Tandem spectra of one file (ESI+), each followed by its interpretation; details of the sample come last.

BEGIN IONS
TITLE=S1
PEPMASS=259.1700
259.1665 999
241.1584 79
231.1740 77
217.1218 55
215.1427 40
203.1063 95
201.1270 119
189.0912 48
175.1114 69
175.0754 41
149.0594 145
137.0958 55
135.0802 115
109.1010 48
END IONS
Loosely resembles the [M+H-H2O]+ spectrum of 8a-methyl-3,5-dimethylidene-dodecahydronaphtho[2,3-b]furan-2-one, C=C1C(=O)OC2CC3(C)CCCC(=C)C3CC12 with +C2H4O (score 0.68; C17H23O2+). Formula candidates: C17H23O2+ (score 0.79, explains 100%). If C17H23O2+: fragments: 241.1584 C17H21O+, 231.1740 C16H23O+, 217.1218 C14H17O2+, 215.1427 C15H19O+, 203.1063 C13H15O2+, 201.1270 C14H17O+, 189.0912 C12H13O2+, 175.1114 C12H15O+, 175.0754 C11H11O2+, 149.0594 C9H9O2+, 137.0958 C9H13O+, 135.0802 C9H11O+, 109.1010 C8H13+. Retention 10.4 min.

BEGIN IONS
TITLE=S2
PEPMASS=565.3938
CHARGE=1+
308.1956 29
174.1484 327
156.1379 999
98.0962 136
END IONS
Formula candidates: C30H53N4O6+ (score 0.13, explains 100%); C28H58N2O7P+ (score 0.10, explains 100%). Low-mass fragments fit 98.0962 C6H12N+. Retention 10.8 min.

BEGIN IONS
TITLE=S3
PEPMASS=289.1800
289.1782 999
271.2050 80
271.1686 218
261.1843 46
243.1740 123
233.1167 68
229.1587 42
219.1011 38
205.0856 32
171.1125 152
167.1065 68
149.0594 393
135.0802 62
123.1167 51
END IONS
Neutral losses: H2O to 271.1686, CO to 261.1843, CH2O2 to 243.1740, C4H8 to 233.1167. Low-mass fragments fit 123.1167 C9H15+. Retention 10.5 min.

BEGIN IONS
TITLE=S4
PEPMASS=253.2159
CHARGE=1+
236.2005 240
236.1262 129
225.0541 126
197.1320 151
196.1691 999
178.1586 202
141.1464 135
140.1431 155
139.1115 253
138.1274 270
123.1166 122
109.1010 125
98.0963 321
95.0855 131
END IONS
Low-mass fragments fit 123.1166 C9H15+, 109.1010 C8H13+, 95.0855 C7H11+. Retention 11.5 min.

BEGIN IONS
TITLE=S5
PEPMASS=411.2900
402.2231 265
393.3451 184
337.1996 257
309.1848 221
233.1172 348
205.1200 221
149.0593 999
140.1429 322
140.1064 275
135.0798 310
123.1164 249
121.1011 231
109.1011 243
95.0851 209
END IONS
Low-mass fragments fit 140.1429 C9H18N+, 123.1164 C9H15+, 121.1011 C9H13+, 109.1011 C8H13+, 95.0851 C7H11+. Retention 11.1 min.

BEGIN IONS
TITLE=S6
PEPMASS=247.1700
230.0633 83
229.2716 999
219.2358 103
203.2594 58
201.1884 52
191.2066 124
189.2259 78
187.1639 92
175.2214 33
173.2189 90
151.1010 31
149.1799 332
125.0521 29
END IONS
The ion is C16H23O2+. A better scan would help confirm this. Much of the strong signal is not assigned to this ion. Retention 10.0 min.

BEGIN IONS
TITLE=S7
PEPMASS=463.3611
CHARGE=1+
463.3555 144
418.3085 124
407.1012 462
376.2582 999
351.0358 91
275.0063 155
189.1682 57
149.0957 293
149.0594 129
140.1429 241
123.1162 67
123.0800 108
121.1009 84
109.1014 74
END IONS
Low-mass fragments fit 140.1429 C9H18N+, 123.1162 C9H15+, 121.1009 C9H13+, 109.1014 C8H13+. Retention 10.1 min.

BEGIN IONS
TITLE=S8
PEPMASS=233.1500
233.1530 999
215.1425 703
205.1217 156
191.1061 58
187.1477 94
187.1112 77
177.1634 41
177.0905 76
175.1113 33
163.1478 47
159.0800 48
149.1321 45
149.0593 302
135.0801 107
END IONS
Ion C15H21O2+, likely [M+H]+ of C15H20O2; structure open. Retention 11.1 min.
Peaks:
  135.0801 = C9H11O+ (C6H10O lost)
  149.0593 = C9H9O2+ (C6H12 lost)
  149.1321 = C11H17+ (C4H4O2 lost)
  159.0800 = C11H11O+ (C4H10O lost)
  163.1478 = C12H19+ (C3H2O2 lost)
  175.1113 = C12H15O+ (C3H6O lost)
  177.0905 = C11H13O2+ (C4H8 lost)
  177.1634 = C13H21+ (C2O2 lost)
  187.1112 = C13H15O+ (C2H6O lost)
  187.1477 = C14H19+ (CH2O2 lost)
  191.1061 = C12H15O2+ (C3H6 lost)
  205.1217 = C13H17O2+ (C2H4 lost)
  215.1425 = C15H19O+ (H2O lost)
  233.1530 = C15H21O2+ (precursor)

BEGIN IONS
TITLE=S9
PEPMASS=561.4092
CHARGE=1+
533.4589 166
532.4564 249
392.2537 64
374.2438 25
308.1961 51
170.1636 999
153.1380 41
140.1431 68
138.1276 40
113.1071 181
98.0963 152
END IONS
Low-mass fragments fit 170.1636 C9H20N3+, 140.1431 C9H18N+, 113.1071 C6H13N2+, 98.0963 C6H12N+. Retention 11.3 min.

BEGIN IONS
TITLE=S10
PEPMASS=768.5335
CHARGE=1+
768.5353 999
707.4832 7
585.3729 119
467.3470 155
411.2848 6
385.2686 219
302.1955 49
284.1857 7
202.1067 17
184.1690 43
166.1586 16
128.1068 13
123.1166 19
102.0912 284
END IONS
Low-mass fragments fit 166.1586 C11H20N+, 123.1166 C9H15+. Retention 10.5 min.

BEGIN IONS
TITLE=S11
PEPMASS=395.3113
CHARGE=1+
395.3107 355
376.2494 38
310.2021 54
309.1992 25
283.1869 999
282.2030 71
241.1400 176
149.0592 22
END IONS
Best ion formula, uncertain: C22H44NaO4+. Retention 10.5 min.
Peaks:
  241.1400 = C11H22NaO4+
  283.1869 = C14H28NaO4+
  395.3107 = C22H44NaO4+ (precursor)

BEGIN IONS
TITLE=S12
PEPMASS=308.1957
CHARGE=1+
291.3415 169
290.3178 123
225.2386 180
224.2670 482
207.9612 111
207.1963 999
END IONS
Best ion formula, uncertain: C16H26N3O3+. A better scan would help confirm this. Retention 11.1 min.

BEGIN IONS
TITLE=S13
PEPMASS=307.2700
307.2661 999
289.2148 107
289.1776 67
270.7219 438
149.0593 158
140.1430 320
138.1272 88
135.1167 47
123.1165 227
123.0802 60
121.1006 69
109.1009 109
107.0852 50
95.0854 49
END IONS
Low-mass fragments fit 140.1430 C9H18N+, 107.0852 C8H11+, 95.0854 C7H11+. Retention 10.1 min.

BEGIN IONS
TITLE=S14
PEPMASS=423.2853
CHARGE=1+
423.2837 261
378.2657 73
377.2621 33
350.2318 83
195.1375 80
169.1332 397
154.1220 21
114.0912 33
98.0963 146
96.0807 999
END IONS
Formula candidates: C23H39N2O5+ (score 0.23, explains 92%). Low-mass fragments fit 98.0963 C6H12N+, 96.0807 C6H10N+. Retention 10.0 min.

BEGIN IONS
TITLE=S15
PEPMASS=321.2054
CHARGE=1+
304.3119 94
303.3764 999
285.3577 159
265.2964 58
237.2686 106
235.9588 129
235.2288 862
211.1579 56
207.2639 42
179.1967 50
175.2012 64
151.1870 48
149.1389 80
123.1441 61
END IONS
Best ion formula, uncertain: C19H29O4+. A better scan would help confirm this. Much of the strong signal is not assigned to this ion. Retention 11.5 min.

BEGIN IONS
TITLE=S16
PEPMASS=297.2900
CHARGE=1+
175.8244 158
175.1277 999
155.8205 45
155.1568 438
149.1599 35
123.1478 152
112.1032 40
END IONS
The ion is C18H37N2O+. A better scan would help confirm this. Much of the strong signal is not assigned to this ion. Retention 10.1 min.

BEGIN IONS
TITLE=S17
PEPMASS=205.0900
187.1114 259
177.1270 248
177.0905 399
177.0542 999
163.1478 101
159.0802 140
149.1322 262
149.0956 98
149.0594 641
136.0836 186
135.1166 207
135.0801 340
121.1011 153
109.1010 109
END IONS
Low-mass fragments fit 109.1010 C8H13+. Retention 10.1 min.

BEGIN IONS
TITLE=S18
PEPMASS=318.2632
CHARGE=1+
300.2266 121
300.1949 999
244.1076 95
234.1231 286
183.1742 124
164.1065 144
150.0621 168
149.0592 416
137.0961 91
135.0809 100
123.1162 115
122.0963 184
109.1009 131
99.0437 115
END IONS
Low-mass fragments fit 109.1009 C8H13+. Retention 10.0 min.

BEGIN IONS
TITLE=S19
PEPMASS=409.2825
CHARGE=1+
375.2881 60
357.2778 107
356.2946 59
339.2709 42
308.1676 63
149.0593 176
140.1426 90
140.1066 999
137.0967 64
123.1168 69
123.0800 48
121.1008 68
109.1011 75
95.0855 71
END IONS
Formula candidates: C26H37N2O2+ (score 0.39, explains 77%). Low-mass fragments fit 140.1426 C9H18N+, 137.0967 C9H13O+, 123.1168 C9H15+, 121.1008 C9H13+, 109.1011 C8H13+, 95.0855 C7H11+. Retention 10.6 min.

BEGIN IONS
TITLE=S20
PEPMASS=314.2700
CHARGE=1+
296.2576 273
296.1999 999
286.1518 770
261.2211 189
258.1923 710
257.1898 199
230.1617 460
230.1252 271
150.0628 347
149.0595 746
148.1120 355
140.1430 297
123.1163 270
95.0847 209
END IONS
Low-mass fragments fit 140.1430 C9H18N+, 123.1163 C9H15+, 95.0847 C7H11+. Retention 11.4 min.

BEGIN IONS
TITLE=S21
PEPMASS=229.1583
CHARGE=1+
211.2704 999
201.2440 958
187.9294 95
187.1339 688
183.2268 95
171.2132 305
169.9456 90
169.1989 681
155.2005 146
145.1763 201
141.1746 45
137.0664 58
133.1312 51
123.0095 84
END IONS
The ion is C16H21O+. A better scan would help confirm this. Much of the strong signal is not assigned to this ion. Retention 10.3 min.

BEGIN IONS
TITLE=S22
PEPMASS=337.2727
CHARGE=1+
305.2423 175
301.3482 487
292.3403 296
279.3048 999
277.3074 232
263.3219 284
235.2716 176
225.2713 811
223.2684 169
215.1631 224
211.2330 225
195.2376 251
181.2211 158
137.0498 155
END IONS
Best ion formula, uncertain: C21H37O3+. Much of the strong signal is not assigned to this ion. Retention 10.5 min.

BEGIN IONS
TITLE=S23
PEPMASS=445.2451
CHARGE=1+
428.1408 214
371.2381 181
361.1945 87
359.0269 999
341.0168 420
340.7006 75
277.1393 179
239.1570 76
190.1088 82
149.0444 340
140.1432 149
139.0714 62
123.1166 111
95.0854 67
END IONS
Likely siloxane background ion. A better scan would help confirm this. Retention 10.1 min.

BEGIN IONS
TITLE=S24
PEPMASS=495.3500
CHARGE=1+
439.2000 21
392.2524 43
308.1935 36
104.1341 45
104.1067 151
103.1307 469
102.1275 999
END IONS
Low-mass fragments fit 104.1067 C5H14NO+, 102.1275 C6H16N+. Retention 11.0 min.

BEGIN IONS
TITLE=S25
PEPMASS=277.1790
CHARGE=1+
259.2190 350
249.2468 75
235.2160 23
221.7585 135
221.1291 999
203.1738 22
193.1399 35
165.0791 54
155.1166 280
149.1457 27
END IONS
The ion is C17H25O3+. A better scan would help confirm this. Much of the strong signal is not assigned to this ion. Retention 10.8 min.

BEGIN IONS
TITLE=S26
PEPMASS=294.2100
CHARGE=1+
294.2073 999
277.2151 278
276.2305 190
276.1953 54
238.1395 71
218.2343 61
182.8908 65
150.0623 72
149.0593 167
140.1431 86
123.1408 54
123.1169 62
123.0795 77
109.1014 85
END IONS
Not annotated. Retention 10.9 min.

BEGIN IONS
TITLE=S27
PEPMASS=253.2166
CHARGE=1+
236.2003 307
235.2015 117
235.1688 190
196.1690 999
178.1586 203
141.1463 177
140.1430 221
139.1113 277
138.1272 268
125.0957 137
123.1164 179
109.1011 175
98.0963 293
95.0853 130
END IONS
Low-mass fragments fit 123.1164 C9H15+, 109.1011 C8H13+, 95.0853 C7H11+. Retention 10.2 min.

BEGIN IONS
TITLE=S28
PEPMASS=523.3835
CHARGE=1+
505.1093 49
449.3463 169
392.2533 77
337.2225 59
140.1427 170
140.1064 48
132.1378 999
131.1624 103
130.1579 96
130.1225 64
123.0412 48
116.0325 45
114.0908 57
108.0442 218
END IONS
Low-mass fragments fit 140.1427 C9H18N+, 132.1378 C7H18NO+, 130.1579 C8H20N+. Retention 10.9 min.

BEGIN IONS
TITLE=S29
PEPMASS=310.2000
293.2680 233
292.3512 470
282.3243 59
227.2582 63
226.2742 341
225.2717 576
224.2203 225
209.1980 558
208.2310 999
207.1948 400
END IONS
Best ion formula, uncertain: C17H28NO4+. A better scan would help confirm this. Retention 11.2 min.

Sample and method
Sample origin: Homo sapiens
Instrument: LTQ Orbitrap Velos
Method: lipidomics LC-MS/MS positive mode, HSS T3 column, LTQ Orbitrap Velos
Treatment: mock infection
Material: primary human airway epithelial cells
Time: 0 h
Title: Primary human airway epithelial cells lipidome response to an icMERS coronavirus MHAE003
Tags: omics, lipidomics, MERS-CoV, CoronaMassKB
